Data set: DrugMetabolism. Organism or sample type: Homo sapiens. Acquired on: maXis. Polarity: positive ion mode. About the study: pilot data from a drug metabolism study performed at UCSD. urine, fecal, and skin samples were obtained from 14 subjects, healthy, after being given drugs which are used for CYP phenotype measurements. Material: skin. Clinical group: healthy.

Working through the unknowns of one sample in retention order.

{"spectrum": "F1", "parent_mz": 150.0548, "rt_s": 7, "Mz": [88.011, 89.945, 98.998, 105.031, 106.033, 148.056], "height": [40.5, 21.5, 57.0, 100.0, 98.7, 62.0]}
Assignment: Tentative composition C8H8NO2+. A better scan would help confirm this.

{"spectrum": "F2", "parent_mz": 343.1497, "rt_s": 8, "Mz": [105.031, 132.953, 163.075, 164.073, 165.091, 223.096, 237.147, 246.966, 275.153, 284.949, 291.007, 322.971, 341.267], "height": [12.6, 4.5, 100.0, 12.8, 5.6, 7.8, 6.1, 7.2, 5.1, 5.6, 8.8, 4.8, 8.0], "assignment": ["", "", "C10H11O2+", "", "C10H13O2+", "C12H15O4+", "", "", "", "", "", "", ""]}
Assignment: [M+H]+ of C20H22O5; best candidate, uncertain: Di(propylene glycol) dibenzoate, CC(COCC(C)OC(=O)c1ccccc1)OC(=O)c1ccccc1. Likely class: Benzene and substituted derivatives. A better scan would help confirm this.
Candidates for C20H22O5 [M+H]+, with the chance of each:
- Di(propylene glycol) dibenzoate, CC(COCC(C)OC(=O)c1ccccc1)OC(=O)c1ccccc1 (55%)
- 2-(2-benzoyloxypropoxy)propyl benzoate, CC(COC(=O)c1ccccc1)OCC(C)OC(=O)c1ccccc1 (9%)
- 3-(3-benzoyloxypropoxy)propyl benzoate, O=C(OCCCOCCCOC(=O)c1ccccc1)c1ccccc1 (8%)
- 2-(1-benzoyloxypropan-2-yloxy)propyl benzoate, CC(COC(=O)c1ccccc1)OC(C)COC(=O)c1ccccc1 (7%)
- other (21%)

{"spectrum": "F3", "parent_mz": 128.0163, "rt_s": 12, "Mz": [75.938, 79.051, 84.955, 85.961, 86.952, 86.988, 97.984, 100.021, 102.964, 103.972, 104.998, 106.997, 110.005, 110.066, 111.003, 111.984, 115.999, 118.031, 120.055, 122.030, 123.011, 128.016], "height": [1.5, 1.5, 10.2, 5.0, 3.9, 6.0, 1.1, 5.0, 2.3, 1.4, 4.9, 1.4, 36.8, 1.2, 1.5, 1.3, 1.9, 4.9, 1.5, 1.6, 3.8, 100.0], "assignment": ["", "", "", "", "", "C3H3OS+ loss of C2H3N", "", "C4H6NS+ loss of CO", "", "", "", "", "C5H4NS+ loss of H2O", "", "", "", "", "", "", "", "", "C5H6NOS+ precursor"]}
Assignment: [M+H]+ of C5H5NOS; best candidate, uncertain: Pyrithione, On1ccccc1=S.
Candidates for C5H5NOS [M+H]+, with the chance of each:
- Pyrithione, On1ccccc1=S (65%)
- other (35%)

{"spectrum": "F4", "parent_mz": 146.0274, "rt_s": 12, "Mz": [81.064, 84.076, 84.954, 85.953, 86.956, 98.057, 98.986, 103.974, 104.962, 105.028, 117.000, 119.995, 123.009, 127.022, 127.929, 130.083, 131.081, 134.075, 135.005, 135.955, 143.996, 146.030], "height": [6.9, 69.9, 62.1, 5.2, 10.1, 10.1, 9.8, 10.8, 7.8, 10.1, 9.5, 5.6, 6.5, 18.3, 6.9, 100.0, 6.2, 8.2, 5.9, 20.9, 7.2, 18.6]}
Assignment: Tentative composition C5H8NO2S+. This ion alone may not settle the call. Much of the strong signal is not assigned to this ion.

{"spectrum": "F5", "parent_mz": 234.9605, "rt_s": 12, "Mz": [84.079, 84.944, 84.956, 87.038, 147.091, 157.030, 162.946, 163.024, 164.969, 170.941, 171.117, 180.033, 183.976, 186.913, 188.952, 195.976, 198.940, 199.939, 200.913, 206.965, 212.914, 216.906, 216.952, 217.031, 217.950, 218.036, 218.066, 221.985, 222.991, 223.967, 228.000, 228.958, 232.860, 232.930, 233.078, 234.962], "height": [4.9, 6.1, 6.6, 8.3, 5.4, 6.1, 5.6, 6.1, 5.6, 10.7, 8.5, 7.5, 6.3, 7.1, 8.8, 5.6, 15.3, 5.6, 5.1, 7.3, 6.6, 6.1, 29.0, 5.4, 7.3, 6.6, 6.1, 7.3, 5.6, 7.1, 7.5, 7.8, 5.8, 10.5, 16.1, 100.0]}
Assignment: Neutral losses: CO to 206.965, 2 H2O to 198.940. Formula: undetermined. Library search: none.

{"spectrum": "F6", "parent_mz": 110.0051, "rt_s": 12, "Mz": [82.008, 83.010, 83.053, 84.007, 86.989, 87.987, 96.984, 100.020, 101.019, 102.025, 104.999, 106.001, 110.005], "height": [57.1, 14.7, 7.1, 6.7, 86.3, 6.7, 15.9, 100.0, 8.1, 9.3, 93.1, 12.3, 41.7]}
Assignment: Tentative composition C5H4NS+. This ion alone may not settle the call. Much of the strong signal is not assigned to this ion.

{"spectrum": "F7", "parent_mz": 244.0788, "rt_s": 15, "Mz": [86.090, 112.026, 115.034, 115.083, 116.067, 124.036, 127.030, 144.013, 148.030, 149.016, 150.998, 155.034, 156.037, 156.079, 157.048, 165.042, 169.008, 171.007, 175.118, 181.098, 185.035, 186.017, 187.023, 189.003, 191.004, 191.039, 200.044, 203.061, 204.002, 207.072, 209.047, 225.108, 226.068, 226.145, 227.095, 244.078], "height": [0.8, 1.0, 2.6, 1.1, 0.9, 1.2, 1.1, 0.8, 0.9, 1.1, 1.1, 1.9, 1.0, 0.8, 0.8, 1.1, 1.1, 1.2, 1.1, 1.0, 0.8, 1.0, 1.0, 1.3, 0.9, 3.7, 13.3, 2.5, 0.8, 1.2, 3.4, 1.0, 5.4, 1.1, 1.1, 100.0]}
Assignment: The ion is C8H15NNaO6+. This ion alone may not settle the call.

{"spectrum": "F8", "parent_mz": 139.0475, "rt_s": 15, "Mz": [121.036, 122.038, 139.048], "height": [90.4, 3.5, 100.0], "assignment": ["C4H6N2NaO+ loss of H2O", "", "C4H8N2NaO2+ precursor"]}
Assignment: Tentative composition C4H8N2NaO2+.

{"spectrum": "F9", "parent_mz": 176.1017, "rt_s": 17, "Mz": [112.072, 113.068, 116.065, 137.029, 158.090, 159.074, 160.078, 164.034, 176.103], "height": [11.8, 14.5, 6.9, 3.2, 4.4, 100.0, 4.4, 3.8, 26.8], "assignment": ["", "", "", "", "C6H12N3O2+ loss of H2O", "C6H11N2O3+ loss of NH3", "", "", "C6H14N3O3+ precursor"]}
Assignment: [M+H]+ of C6H13N3O3, probably Citrulline, NC(=O)NCCCC(N)C(=O)O. A better scan would help confirm this.
Candidates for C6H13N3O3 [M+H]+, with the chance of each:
- Citrulline, NC(=O)NCCCC(N)C(=O)O (84%)
- other (16%)

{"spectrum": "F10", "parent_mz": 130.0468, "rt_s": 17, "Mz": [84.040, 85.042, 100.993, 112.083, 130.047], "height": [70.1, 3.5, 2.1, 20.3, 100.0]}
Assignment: The ion is C3H9NNaO3+. A better scan would help confirm this.

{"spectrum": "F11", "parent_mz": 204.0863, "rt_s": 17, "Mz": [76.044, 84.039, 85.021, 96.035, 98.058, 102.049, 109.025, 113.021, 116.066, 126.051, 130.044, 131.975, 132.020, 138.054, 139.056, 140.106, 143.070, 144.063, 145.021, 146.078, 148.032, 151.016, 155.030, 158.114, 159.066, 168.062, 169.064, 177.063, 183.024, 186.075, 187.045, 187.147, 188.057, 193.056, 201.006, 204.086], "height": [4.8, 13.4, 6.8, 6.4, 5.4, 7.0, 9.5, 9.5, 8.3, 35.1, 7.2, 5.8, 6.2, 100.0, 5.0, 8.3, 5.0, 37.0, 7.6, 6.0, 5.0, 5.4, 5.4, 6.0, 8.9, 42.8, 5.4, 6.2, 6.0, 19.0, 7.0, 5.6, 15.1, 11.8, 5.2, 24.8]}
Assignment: The ion is C8H14NO5+.

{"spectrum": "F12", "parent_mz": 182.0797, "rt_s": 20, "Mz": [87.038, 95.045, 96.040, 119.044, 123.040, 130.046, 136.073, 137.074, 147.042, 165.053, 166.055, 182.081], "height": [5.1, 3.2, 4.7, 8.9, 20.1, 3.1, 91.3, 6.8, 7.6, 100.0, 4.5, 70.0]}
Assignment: The ion is C9H12NO3+. A better scan would help confirm this.

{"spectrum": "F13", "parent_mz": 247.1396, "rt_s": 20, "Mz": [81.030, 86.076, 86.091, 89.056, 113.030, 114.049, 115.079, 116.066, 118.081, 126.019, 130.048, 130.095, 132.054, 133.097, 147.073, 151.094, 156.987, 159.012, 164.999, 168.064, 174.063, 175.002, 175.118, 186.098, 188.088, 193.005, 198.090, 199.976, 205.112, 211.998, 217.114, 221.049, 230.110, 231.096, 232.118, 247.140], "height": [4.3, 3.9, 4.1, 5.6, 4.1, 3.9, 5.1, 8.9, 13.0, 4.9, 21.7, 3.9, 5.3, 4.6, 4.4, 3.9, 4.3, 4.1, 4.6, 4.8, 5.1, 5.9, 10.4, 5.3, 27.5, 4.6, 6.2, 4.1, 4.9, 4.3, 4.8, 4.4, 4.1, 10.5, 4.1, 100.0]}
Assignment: The ion is C9H19N4O4+. A better scan would help confirm this.

{"spectrum": "F14", "parent_mz": 268.1044, "rt_s": 23, "Mz": [136.059, 137.063, 268.104], "height": [100.0, 5.1, 30.1], "assignment": ["C4H10NO4+", "", "C10H14N5O4+ precursor"]}
Assignment: [M+H]+ of C10H13N5O4, probably Adenosine, Nc1ncnc2c1ncn2C1OC(CO)C(O)C1O.
Candidates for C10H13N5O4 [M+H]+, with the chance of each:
- Adenosine, Nc1ncnc2c1ncn2C1OC(CO)C(O)C1O (80%)
- other (20%)

{"spectrum": "F15", "parent_mz": 284.0989, "rt_s": 25, "Mz": [117.076, 132.099, 135.026, 147.083, 152.054, 153.035, 153.059, 193.044, 235.071, 257.028, 267.093], "height": [3.5, 10.9, 4.1, 3.5, 100.0, 4.0, 19.0, 3.1, 4.3, 3.2, 8.5], "assignment": ["", "", "", "", "C4H10NO5+", "", "", "", "", "", ""]}
Assignment: Ion C10H14N5O5+, likely [M+H]+ of C10H13N5O5; structure open. Likely class: Purine nucleosides.

{"spectrum": "F16", "parent_mz": 211.0946, "rt_s": 27, "Mz": [86.092, 105.030, 111.979, 114.036, 121.035, 126.054, 132.956, 148.126, 149.021, 149.057, 149.133, 150.060, 151.095, 162.053, 177.125, 178.059, 188.035, 189.001, 193.180, 193.922, 195.080, 203.022, 205.035, 205.996, 207.133], "height": [5.8, 25.7, 4.6, 6.1, 7.3, 15.5, 5.1, 7.5, 6.3, 100.0, 5.3, 18.9, 5.3, 9.4, 7.5, 5.8, 7.0, 10.2, 6.5, 5.1, 7.3, 5.1, 3.9, 6.3, 5.3], "assignment": ["", "", "", "", "", "", "", "", "C8H5O3+ loss of C3H10O", "C9H9O2+ (*CCOC(=O)c1ccccc1)", "", "", "", "", "", "", "", "", "", "", "", "", "", "", ""]}
Assignment: [M+H]+ of C11H14O4, probably 2-(2-Hydroxyethoxy)ethyl benzoate, O=C(OCCOCCO)c1ccccc1. A better scan would help confirm this.
Candidates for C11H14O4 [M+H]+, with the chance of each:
- 2-(2-Hydroxyethoxy)ethyl benzoate, O=C(OCCOCCO)c1ccccc1 (77%)
- other (23%)
